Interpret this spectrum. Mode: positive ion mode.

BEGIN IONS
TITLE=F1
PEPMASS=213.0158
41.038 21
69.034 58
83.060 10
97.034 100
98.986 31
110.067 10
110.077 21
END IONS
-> The ion is C5H10O7P+. A better scan would help confirm this. Some main peaks are unassigned, so the spectrum may be mixed. RT 7.1 min.

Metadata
Organism or sample type: Homo sapiens
Instrument: ABI Sciex 6600 TripleTOF
Study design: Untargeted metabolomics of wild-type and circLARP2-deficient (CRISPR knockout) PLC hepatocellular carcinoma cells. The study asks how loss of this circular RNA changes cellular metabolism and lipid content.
Material: Cultured cells
Genotype: wild type
Strain: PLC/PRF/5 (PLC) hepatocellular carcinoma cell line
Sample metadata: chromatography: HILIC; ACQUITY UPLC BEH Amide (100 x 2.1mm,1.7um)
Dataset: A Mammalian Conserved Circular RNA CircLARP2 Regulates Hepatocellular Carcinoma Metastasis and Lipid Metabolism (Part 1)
